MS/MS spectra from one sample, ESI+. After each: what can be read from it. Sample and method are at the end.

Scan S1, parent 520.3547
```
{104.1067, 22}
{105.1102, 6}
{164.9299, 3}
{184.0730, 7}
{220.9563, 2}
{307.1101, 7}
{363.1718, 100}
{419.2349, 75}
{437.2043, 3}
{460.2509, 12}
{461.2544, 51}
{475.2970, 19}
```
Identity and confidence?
Ion formula probably C30H51NO4P+. Estimated probability 0.75. tR 19.2 min.
Assigned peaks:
184.0730: C5H15NO4P+
307.1101: C16H20O4P+
363.1718: C20H28O4P+
419.2349: C24H36O4P+
475.2970: C28H44O4P+ (C2H7N lost)

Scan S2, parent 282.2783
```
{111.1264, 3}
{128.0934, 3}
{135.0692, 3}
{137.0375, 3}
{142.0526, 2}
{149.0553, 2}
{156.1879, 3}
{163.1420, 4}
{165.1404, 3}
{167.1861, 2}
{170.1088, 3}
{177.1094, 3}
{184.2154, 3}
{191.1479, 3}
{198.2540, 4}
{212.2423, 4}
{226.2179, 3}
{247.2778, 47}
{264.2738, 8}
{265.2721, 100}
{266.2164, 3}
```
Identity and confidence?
Composition C18H36NO+; not identified further. This scan alone may not settle the call. Some main peaks are unassigned, so the spectrum may be mixed. tR 18.8 min.

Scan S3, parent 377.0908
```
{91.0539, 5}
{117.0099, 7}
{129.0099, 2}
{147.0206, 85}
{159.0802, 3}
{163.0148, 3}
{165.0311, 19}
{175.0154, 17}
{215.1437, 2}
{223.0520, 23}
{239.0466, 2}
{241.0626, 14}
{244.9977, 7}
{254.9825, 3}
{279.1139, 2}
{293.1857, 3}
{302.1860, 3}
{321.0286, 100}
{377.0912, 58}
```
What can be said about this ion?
Reads as metal adduct ion. Estimated probability 0.66. tR 20.6 min.

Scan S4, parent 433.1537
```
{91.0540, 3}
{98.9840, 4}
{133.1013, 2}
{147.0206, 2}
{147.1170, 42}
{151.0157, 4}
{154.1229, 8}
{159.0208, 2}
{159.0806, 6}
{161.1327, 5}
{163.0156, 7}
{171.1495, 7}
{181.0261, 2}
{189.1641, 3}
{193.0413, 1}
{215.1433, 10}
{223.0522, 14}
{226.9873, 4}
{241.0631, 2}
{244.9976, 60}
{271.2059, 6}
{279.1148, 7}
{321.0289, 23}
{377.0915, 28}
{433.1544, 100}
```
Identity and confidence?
Mass differences fit C4H8 to 377.0915. Low-mass fragments fit 171.1495 C9H19N2O+, 161.1327 C12H17+, 154.1229 C9H16NO+, 147.1170 C11H15+. Formula: undetermined. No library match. tR 20.3 min.

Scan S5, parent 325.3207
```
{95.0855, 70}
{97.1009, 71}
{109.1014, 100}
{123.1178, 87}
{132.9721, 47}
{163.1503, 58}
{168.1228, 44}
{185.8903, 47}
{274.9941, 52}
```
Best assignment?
Ion formula probably C20H41N2O+. This scan alone may not settle the call. Estimated probability 0.73. tR 21.0 min.
Assigned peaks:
95.0855: C7H11+
97.1009: C7H13+
109.1014: C8H13+
123.1178: C9H15+

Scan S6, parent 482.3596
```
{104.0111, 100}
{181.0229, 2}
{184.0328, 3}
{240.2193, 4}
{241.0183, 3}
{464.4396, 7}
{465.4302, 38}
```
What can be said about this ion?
Composition C24H53NO6P+; not identified further. This scan alone may not settle the call. tR 21.0 min.

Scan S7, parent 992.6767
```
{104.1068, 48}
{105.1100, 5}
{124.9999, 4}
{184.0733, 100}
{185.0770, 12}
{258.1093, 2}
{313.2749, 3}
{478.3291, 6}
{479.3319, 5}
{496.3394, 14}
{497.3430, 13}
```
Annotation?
Ion formula probably C48H101N2O14P2+. What was isolated is the M+1 isotope of that ion. Estimated probability 0.80. tR 18.8 min.

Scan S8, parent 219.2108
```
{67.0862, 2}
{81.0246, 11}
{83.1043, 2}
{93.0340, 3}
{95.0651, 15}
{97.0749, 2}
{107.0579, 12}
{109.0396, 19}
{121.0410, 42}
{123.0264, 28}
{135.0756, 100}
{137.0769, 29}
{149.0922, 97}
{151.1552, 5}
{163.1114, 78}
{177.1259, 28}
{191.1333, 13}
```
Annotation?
Composition C16H27+; not identified further. This scan alone may not settle the call. Some main peaks are unassigned, so the spectrum may be mixed. tR 19.4 min.

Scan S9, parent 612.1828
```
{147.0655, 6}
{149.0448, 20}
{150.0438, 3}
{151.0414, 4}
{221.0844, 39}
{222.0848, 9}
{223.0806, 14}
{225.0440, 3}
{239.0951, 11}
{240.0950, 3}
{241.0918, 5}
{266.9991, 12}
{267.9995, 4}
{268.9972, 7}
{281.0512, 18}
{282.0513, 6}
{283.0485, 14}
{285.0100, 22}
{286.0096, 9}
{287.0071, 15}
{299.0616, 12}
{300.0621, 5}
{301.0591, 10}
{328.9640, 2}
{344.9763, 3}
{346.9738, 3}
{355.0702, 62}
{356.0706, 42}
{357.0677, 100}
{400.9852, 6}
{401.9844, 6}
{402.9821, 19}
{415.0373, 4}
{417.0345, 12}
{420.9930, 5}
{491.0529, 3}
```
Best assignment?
Low-mass fragments fit 149.0448 C5H9O5+, 147.0655 C6H11O4+. Formula: undetermined. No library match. tR 19.1 min.

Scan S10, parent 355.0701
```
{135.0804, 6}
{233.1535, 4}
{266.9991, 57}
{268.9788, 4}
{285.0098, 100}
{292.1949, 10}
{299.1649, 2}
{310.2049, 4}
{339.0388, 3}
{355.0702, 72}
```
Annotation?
Reads as siloxane background ion. Estimated probability 0.95. tR 20.1 min.

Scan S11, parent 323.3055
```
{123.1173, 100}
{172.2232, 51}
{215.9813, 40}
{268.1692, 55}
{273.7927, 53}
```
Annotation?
Ion formula probably C20H39N2O+. tR 19.1 min.

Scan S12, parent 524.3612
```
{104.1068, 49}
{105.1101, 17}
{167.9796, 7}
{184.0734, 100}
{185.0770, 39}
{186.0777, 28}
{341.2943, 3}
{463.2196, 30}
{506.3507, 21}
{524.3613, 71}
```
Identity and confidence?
Ion formula probably C26H53NO7P+. What was isolated is the M+2 isotope of that ion. Estimated probability 0.70. tR 20.1 min.

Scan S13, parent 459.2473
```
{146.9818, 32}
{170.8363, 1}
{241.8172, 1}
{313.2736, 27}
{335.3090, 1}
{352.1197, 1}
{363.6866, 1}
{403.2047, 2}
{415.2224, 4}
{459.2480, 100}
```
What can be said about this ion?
Tentatively C=COP(=O)(O)OCC(O)COC(=O)CCCCCCCCCCCCCCC or a related isomer (C21H41O7P, [M+Na]+). Likely class: Glycerophospholipids. Estimated probability 0.51. tR 18.7 min.
Assigned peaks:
146.9818: C2H5NaO4P+
313.2736: C19H37O3+
415.2224: C19H37NaO6P+ (C2H4O lost)
459.2480: C21H41NaO7P+ precursor
Structure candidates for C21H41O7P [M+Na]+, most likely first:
C=COP(=O)(O)OCC(O)COC(=O)CCCCCCCCCCCCCCC 0.25
CCCCCCCCCCCCCCCC(=O)OCC(O)COP1(=O)OCCO1 (in silico) 0.10
other 0.65

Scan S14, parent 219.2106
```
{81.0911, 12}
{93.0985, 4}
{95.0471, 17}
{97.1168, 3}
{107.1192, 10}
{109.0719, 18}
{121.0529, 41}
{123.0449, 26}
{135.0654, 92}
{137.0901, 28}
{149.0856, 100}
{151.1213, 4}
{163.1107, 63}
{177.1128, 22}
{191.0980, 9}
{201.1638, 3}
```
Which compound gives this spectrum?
Composition C16H27+; not identified further. This scan alone may not settle the call. Some main peaks are unassigned, so the spectrum may be mixed. tR 20.6 min.

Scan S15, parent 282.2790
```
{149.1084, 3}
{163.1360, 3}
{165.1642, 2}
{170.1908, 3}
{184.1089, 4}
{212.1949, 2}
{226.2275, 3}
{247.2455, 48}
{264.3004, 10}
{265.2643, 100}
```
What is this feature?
Composition C18H36NO+; not identified further. This scan alone may not settle the call. tR 20.9 min.

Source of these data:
Species: Homo sapiens
Mass spectrometer: LTQ Orbitrap Velos
Study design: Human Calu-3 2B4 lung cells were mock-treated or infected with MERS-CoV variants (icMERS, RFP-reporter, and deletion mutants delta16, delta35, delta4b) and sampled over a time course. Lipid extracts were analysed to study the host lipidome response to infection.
Time: 3 hours
Treatment: mock infection
Material: Calu-3 2B4 cells
Method: lipidomics, positive mode
Data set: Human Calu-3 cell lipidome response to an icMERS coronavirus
